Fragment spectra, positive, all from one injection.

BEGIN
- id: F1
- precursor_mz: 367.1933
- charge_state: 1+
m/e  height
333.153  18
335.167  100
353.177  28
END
Neutral losses: CH4O to 335.167. Tentative formulas, best first: C20H31O4S+ 0.46. Retention 985 s. Energy setting: 32.

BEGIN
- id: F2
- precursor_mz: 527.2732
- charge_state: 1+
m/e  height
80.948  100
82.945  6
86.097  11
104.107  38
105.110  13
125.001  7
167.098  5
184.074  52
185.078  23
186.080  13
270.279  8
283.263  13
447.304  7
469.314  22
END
By mass alone: 104.107 C5H14NO+, 86.097 C5H12N+. Retention 985 s. Energy setting: 32.

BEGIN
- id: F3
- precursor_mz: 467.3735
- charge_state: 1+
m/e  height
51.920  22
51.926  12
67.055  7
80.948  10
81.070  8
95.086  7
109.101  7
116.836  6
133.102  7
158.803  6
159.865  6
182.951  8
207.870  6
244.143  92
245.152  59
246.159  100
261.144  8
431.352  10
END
Best ion formula, uncertain: C28H51O5+. This ion alone may not settle the call. The spectrum may be mixed. Retention 986 s. Energy setting: 32.

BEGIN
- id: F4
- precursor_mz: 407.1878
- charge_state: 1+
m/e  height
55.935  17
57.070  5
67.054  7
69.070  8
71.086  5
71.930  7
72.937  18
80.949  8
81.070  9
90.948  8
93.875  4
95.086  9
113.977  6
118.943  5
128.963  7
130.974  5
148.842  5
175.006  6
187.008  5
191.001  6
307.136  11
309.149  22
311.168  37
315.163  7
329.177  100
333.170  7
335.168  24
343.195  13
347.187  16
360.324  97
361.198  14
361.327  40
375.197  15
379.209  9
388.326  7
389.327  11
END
By mass alone: 95.086 C7H11+, 81.070 C6H9+, 69.070 C5H9+, 67.054 C5H7+. Retention 992 s. Energy setting: 32.

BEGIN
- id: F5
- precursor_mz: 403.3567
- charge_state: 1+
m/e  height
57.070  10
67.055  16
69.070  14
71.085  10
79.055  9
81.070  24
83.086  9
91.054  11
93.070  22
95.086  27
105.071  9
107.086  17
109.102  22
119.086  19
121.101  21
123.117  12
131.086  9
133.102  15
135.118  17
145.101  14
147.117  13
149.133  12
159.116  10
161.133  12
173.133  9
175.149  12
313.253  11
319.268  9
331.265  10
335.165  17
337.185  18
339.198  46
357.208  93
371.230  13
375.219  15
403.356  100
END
Best ion formula, uncertain: C27H47O2+. (p = 0.84). Retention 996 s. Energy setting: 32.
Peak formulas, by exact mass: 403.356: C27H47O2+ (precursor); 175.149: C13H19+; 173.133: C13H17+; 161.133: C12H17+; 159.116: C12H15+; 149.133: C11H17+; 147.117: C11H15+; 145.101: C11H13+; 133.102: C10H13+; 131.086: C10H11+; 123.117: C9H15+; 121.101: C9H13+; 119.086: C9H11+; 109.102: C8H13+; 107.086: C8H11+; 105.071: C8H9+; 95.086: C7H11+; 93.070: C7H9+; 91.054: C7H7+; 83.086: C6H11+; 81.070: C6H9+; 79.055: C6H7+; 71.085: C5H11+; 69.070: C5H9+; 67.055: C5H7+; 57.070: C4H9+
Structure candidates for C27H46O2 [M+H]+, most likely first: 25-Hydroxycholesterol, CC(CCCC(C)(C)O)C1CCC2C3CC=C4CC(O)CCC4(C)C3CCC12C, p=0.26; cholest-5-ene-3beta,24-diol, CC(C)C(O)CCC(C)C1CCC2C3CC=C4CC(O)CCC4(C)C3CCC12C, p=0.11; 26-hydroxycholesterol, CC(CO)CCCC(C)C1CCC2C3CC=C4CC(O)CCC4(C)C3CCC12C, p=0.11; 4beta-hydroxy-cholesterol (LMST01010014), CC(C)CCCC(C)C1CCC2C3CC=C4C(O)C(O)CCC4(C)C3CCC12C, p=0.08; other, p=0.44

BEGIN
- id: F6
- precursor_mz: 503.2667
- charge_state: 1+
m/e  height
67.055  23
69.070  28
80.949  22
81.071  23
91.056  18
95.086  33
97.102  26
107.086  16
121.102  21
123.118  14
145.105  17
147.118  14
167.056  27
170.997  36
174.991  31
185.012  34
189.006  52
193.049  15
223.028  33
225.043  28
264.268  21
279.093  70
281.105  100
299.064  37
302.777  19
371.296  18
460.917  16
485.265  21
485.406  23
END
By mass alone: 167.056 C6H7N4O2+, 121.102 C9H13+, 107.086 C8H11+, 97.102 C7H13+, 95.086 C7H11+, 69.070 C5H9+, 67.055 C5H7+. Retention 997 s. Energy setting: 32.

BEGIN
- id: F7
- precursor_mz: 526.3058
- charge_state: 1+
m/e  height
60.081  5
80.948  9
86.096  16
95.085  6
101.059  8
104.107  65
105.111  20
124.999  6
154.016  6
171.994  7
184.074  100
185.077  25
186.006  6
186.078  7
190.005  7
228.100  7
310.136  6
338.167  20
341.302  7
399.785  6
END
By mass alone: 104.107 C5H14NO+, 86.096 C5H12N+, 60.081 C3H10N+. Retention 999 s. Energy setting: 32.

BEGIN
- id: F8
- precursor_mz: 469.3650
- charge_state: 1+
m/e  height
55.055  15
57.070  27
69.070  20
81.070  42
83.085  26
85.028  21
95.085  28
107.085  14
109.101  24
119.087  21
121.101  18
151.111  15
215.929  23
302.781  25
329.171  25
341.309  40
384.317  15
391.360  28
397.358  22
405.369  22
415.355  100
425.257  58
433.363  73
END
Best ion formula, uncertain: C29H50NaO3+. Retention 1002 s. Energy setting: 32.

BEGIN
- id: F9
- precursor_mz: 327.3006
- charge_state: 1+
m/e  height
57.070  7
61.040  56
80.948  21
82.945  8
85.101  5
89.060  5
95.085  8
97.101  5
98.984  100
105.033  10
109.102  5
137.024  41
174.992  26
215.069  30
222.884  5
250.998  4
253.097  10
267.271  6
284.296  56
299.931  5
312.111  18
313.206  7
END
Ion C19H39N2O2+, likely [M+H]+ of C19H38N2O2; structure open. Much of the strong signal is not assigned to this ion. Retention 1005 s. Energy setting: 32.

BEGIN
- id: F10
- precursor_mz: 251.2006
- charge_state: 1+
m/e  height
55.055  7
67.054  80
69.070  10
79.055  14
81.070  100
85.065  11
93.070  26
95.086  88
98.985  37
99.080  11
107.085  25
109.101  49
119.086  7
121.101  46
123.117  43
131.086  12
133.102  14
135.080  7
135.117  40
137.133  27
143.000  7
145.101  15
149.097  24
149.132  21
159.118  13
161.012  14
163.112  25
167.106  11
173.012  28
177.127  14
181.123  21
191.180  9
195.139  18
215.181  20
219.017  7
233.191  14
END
Neutral losses: H2O to 233.191, 2 H2O to 215.181. Tentative formulas, best first: C16H27O2+ 0.94. Assuming C16H27O2+: assigned ions: 233.191 C16H25O+, 215.181 C16H23+, 191.180 C14H23+, 181.123 C11H17O2+, 177.127 C12H17O+, 167.106 C10H15O2+, 163.112 C11H15O+, 149.132 C11H17+, 149.097 C10H13O+, 137.133 C10H17+, 135.117 C10H15+, 135.080 C9H11O+, 133.102 C10H13+, 131.086 C10H11+, 123.117 C9H15+, 121.101 C9H13+, 119.086 C9H11+, 109.101 C8H13+, 107.085 C8H11+, 99.080 C6H11O+, 95.086 C7H11+, 93.070 C7H9+, 85.065 C5H9O+, 81.070 C6H9+, 79.055 C6H7+, 69.070 C5H9+, 67.054 C5H7+, 55.055 C4H7+. Retention 1010 s. Energy setting: 32.

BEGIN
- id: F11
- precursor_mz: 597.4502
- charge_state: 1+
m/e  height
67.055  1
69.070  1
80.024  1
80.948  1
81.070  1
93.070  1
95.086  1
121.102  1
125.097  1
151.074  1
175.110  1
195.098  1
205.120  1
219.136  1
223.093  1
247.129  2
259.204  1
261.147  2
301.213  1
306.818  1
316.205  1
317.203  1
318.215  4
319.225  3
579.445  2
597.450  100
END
Best ion formula, uncertain: C36H62NaO5+. This ion alone may not settle the call. (p = 0.80). Retention 1020 s. Energy setting: 32.
Peak formulas, by exact mass: 597.450: C36H62NaO5+ (precursor); 319.225: C18H32NaO3+; 316.205: C20H28O3+•; 301.213: C18H30NaO2+; 261.147: C14H22NaO3+; 259.204: C16H28NaO+; 219.136: C12H20NaO2+; 205.120: C11H18NaO2+; 195.098: C9H16NaO3+; 175.110: C10H16NaO+; 151.074: C7H12NaO2+; 125.097: C8H13O+; 121.102: C9H13+; 95.086: C7H11+; 93.070: C7H9+; 81.070: C6H9+; 69.070: C5H9+; 67.055: C5H7+

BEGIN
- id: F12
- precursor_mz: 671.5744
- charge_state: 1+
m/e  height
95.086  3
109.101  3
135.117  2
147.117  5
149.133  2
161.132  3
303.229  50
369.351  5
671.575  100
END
A weak lead: CE 18:2, C45H76O2, [M+Na]+. (p = 0.56). Retention 1027 s. Energy setting: 32.
Peak formulas, by exact mass: 671.575: C45H76NaO2+ (precursor); 369.351: C27H45+; 303.229: C18H32NaO2+; 161.132: C12H17+; 149.133: C11H17+; 147.117: C11H15+; 135.117: C10H15+; 109.101: C8H13+; 95.086: C7H11+

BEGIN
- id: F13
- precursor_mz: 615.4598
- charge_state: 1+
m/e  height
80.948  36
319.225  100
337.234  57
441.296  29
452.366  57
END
Best ion formula, uncertain: C36H64NaO6+. Retention 1038 s. Energy setting: 32.

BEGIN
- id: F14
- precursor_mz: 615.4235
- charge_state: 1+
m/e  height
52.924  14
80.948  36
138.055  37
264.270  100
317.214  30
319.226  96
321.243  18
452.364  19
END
By mass alone: 138.055 C7H8NO2+. Retention 1041 s. Energy setting: 32.

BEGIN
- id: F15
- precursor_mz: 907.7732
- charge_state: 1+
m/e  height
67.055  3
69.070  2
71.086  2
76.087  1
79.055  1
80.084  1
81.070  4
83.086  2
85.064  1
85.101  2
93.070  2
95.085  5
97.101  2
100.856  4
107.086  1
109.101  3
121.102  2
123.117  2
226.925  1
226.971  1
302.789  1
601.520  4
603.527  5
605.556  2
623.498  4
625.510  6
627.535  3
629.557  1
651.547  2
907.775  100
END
Best ion formula, uncertain: C59H103O6+. This ion alone may not settle the call. (p = 0.68). Retention 1042 s. Energy setting: 32.
Peak formulas, by exact mass: 907.775: C59H103O6+ (precursor); 627.535: C41H71O4+; 601.520: C39H69O4+; 123.117: C9H15+; 121.102: C9H13+; 109.101: C8H13+; 107.086: C8H11+; 97.101: C7H13+; 95.085: C7H11+; 93.070: C7H9+; 85.101: C6H13+; 83.086: C6H11+; 81.070: C6H9+; 79.055: C6H7+; 71.086: C5H11+; 69.070: C5H9+; 67.055: C5H7+

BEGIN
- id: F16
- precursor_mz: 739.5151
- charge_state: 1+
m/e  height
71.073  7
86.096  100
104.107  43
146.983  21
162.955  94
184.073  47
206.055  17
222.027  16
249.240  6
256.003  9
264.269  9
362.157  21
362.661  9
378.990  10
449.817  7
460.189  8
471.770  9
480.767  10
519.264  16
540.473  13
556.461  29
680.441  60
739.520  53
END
Neutral losses: C3H9N to 680.441. By mass alone: 104.107 C5H14NO+, 86.096 C5H12N+. Retention 1053 s. Energy setting: 32.

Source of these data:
Organism or sample type: Homo sapiens
Acquired on: Thermo Q Exactive HF-X Orbitrap
Sample: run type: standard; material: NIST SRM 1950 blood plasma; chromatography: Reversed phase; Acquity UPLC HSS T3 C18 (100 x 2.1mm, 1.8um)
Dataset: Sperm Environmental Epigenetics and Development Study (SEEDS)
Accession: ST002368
